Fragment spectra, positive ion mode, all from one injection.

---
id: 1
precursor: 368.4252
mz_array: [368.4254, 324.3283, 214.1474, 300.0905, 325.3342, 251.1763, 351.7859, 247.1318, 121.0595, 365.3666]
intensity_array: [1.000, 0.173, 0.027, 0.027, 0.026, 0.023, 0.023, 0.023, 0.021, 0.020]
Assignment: Best ion formula, uncertain: C25H54N+. This scan alone may not settle the call. Elutes at 13.0 min.

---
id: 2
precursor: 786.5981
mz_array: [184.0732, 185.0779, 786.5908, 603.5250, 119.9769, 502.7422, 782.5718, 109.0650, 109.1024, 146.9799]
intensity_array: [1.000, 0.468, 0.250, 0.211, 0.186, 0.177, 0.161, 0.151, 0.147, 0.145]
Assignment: Best ion formula, uncertain: C44H85NO8P+. Elutes at 13.3 min.

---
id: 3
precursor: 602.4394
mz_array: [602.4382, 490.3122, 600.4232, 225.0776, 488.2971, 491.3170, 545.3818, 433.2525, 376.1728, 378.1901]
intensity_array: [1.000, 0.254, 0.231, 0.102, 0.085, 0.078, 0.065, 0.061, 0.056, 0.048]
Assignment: Best ion formula, uncertain: C34H61NNaO6+. This scan alone may not settle the call. Estimated probability 0.78. Elutes at 10.4 min.
Peak formulas, by exact mass: 376.1728: C18H27NNaO6+; 378.1901: C18H29NNaO6+; 488.2971: C26H43NNaO6+; 490.3122: C26H45NNaO6+; 545.3818: C31H54NaO6+; 602.4382: precursor

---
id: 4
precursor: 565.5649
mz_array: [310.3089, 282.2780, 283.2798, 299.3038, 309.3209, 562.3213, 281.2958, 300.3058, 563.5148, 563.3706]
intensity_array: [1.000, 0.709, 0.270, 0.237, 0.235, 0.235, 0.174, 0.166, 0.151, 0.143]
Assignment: Best ion formula, uncertain: C36H73N2O2+. Estimated probability 0.60. Elutes at 10.8 min.
Peak formulas, by exact mass: 281.2958: C18H37N2+; 282.2780: C18H36NO+; 299.3038: C18H39N2O+; 310.3089: C20H40NO+
Possible structures for C36H72N2O2 [M+H]+ (probability): N-[2-(hexadecanoylamino)ethyl]octadecanamide, CCCCCCCCCCCCCCCCCC(=O)NCCNC(=O)CCCCCCCCCCCCCCC 29%; N-[4-(hexadecanoylamino)butyl]hexadecanamide, CCCCCCCCCCCCCCCC(=O)NCCCCNC(=O)CCCCCCCCCCCCCCC 3%; other 68%

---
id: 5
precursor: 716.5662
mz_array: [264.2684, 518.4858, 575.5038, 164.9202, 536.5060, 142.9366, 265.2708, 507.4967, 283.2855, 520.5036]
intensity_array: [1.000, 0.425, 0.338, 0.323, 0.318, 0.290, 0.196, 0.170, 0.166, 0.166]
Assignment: Best ion formula, uncertain: C40H78NO9+. Estimated probability 0.84. Elutes at 10.8 min.
Peak formulas, by exact mass: 264.2684: C18H34N+; 518.4858: C38H62+•; 536.5060: C34H66NO3+; 575.5038: C37H67O4+

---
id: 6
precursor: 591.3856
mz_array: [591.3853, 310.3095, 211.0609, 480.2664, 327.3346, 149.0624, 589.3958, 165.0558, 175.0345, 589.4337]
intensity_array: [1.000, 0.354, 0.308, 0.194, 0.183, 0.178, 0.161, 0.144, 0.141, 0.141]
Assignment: Best ion formula, uncertain: C34H55O8+. This scan alone may not settle the call. Some main peaks are unassigned, so the spectrum may be mixed. Elutes at 10.2 min.

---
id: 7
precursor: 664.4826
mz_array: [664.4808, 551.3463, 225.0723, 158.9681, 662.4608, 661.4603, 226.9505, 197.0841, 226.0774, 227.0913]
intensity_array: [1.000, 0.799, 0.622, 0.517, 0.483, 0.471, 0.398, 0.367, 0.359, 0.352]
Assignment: Unknown. Elutes at 11.7 min.

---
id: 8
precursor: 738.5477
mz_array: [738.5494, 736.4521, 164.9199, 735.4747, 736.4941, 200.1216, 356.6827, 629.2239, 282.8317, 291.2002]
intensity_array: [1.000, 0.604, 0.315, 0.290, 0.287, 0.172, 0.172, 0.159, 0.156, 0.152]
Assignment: Composition C40H77NNaO9+; not identified further. This ion alone may not settle the call. Some main peaks are unassigned, so the spectrum may be mixed. Elutes at 10.8 min.

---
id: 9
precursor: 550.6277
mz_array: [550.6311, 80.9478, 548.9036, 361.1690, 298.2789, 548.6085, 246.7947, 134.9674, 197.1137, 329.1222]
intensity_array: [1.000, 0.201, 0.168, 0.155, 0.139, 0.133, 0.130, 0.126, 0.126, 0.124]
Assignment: Best ion formula, uncertain: C38H80N+. This scan alone may not settle the call. Some main peaks are unassigned, so the spectrum may be mixed. Elutes at 12.1 min.

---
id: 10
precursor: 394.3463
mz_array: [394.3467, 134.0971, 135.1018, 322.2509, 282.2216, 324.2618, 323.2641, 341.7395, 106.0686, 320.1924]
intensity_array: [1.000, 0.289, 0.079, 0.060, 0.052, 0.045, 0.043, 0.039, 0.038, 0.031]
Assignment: C28H44N+; most likely C28H43N as [M+H]+. No structure assigned. Elutes at 10.7 min.

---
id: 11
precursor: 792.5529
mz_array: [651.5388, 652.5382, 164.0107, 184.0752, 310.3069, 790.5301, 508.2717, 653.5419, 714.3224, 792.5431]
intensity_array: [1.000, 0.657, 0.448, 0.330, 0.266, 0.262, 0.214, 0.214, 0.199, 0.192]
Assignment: Best ion formula, uncertain: C45H79NO8P+. Elutes at 13.3 min.

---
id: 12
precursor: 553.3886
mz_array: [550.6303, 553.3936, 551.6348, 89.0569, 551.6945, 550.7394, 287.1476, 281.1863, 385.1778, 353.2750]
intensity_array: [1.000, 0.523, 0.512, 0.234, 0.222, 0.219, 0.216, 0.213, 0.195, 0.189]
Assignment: Unassigned. Elutes at 10.4 min.

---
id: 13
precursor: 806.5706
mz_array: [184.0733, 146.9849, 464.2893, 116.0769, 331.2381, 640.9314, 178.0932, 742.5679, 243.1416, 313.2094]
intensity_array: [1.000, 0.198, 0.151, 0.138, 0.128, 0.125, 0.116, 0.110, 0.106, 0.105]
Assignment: C46H81NO8P+; most likely C46H80NO8P as [M+H]+. No structure assigned. Class: Glycerophospholipids. Estimated probability 0.75. Elutes at 11.3 min.
Peak formulas, by exact mass: 146.9849: C4H4O4P+; 184.0733: C5H15NO4P+; 331.2381: C18H36O3P+

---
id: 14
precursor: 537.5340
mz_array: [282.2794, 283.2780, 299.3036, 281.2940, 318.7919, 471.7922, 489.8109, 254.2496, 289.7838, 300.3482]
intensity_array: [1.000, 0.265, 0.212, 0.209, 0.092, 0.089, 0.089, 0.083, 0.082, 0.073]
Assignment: C34H69N2O2+; most likely C34H68N2O2 as [M+H]+. No structure assigned. Estimated probability 0.70. Elutes at 10.7 min.
Peak formulas, by exact mass: 281.2940: C18H37N2+; 282.2794: C18H36NO+
Possible structures for C34H68N2O2 [M+H]+ (probability): N-[2-(hexadecanoylamino)ethyl]hexadecanamide, CCCCCCCCCCCCCCCC(=O)NCCNC(=O)CCCCCCCCCCCCCCC 38%; 2-hexyl-N-[2-(2-hexyldecanoylamino)ethyl]decanamide, CCCCCCCCC(CCCCCC)C(=O)NCCNC(=O)C(CCCCCC)CCCCCCCC 4%; other 58%

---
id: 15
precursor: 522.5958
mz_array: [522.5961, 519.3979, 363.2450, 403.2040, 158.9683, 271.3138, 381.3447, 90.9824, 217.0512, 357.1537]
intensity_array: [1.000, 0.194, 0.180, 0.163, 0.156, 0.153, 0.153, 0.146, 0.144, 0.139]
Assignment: Best ion formula, uncertain: C36H76N+. Some main peaks are unassigned, so the spectrum may be mixed. Elutes at 11.2 min.

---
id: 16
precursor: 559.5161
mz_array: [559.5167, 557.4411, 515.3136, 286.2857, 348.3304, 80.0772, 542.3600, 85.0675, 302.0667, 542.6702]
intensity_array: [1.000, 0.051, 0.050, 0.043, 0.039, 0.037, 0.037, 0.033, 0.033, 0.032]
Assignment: Best ion formula, uncertain: C34H68N2NaO2+. This ion alone may not settle the call. Elutes at 10.8 min.

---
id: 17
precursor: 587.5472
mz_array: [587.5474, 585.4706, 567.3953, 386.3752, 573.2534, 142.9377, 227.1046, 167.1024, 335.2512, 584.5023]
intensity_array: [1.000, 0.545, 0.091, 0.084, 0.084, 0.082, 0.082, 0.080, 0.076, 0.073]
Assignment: Best ion formula, uncertain: C36H72N2NaO2+. This ion alone may not settle the call. Elutes at 10.8 min.

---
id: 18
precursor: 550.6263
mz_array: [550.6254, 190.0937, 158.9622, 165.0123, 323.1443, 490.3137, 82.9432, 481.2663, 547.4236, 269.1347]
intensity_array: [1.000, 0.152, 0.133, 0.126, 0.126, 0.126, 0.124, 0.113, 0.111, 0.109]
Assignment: Best ion formula, uncertain: C38H80N+. This scan alone may not settle the call. Elutes at 12.7 min.

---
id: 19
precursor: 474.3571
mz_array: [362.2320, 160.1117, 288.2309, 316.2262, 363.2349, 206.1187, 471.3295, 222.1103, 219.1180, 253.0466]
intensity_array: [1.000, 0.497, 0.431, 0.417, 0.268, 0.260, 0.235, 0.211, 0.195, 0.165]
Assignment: Best ion formula, uncertain: C29H48NO4+. Estimated probability 0.86. Elutes at 10.5 min.
Peak formulas, by exact mass: 160.1117: C11H14N+; 206.1187: C12H16NO2+; 219.1180: C17H15+; 288.2309: C19H30NO+; 316.2262: C20H30NO2+; 362.2320: C21H32NO4+

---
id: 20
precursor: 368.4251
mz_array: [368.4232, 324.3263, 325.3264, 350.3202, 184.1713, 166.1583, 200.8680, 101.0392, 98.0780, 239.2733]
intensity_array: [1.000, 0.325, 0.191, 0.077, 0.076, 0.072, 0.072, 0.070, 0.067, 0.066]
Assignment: Best ion formula, uncertain: C25H54N+. Elutes at 10.3 min.

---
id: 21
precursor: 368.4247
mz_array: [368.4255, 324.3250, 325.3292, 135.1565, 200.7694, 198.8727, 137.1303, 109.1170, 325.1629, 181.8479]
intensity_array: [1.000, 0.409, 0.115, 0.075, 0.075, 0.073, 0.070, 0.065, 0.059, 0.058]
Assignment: Best ion formula, uncertain: C25H54N+. Elutes at 10.8 min.

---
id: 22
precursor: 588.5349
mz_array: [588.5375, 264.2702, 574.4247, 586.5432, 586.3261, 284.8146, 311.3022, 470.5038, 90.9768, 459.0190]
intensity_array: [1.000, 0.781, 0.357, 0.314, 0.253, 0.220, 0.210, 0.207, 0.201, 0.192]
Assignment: No annotation. Elutes at 11.5 min.

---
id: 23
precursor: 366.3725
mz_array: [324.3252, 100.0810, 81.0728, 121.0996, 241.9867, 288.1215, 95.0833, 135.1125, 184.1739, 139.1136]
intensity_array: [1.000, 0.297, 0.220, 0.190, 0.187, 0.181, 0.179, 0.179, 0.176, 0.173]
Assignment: Composition C24H48NO+; not identified further. Some main peaks are unassigned, so the spectrum may be mixed. Elutes at 10.8 min.

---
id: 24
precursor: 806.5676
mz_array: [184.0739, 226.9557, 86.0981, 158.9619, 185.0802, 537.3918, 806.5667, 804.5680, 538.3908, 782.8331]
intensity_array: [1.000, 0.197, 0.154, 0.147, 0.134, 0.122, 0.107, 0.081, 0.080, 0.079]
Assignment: Likely the lipid PC 38:6 (C46H80NO8P, [M+H]+). Estimated probability 0.81. Elutes at 13.2 min.
Peak formulas, by exact mass: 184.0739: C5H15NO4P+; 185.0802: C9H13O4+; 538.3908: C34H52NO4+; 806.5667: precursor

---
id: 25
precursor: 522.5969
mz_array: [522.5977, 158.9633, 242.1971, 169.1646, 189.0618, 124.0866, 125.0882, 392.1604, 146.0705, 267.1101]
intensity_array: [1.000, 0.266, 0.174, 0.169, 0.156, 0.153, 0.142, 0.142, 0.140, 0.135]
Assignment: Best ion formula, uncertain: C36H76N+. Some main peaks are unassigned, so the spectrum may be mixed. Elutes at 12.5 min.

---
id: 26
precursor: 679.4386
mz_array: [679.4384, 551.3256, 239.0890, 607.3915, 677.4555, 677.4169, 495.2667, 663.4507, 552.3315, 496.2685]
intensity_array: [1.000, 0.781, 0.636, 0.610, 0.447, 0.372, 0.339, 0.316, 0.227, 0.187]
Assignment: No annotation. Elutes at 10.2 min.

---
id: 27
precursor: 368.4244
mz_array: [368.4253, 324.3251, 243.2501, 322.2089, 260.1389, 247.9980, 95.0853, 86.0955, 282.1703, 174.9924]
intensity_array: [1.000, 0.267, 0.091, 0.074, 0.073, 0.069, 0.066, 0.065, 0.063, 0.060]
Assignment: Best ion formula, uncertain: C25H54N+. Elutes at 11.4 min.

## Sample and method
Organism or sample type: Mus musculus
Mass spectrometer: maXis
Sample metadata: health: healthy; method: extraction ethanol-water (9:1); C18 positive ESI; extract: ethanol-water (9:1); genotype: germ free; sex: female
Project: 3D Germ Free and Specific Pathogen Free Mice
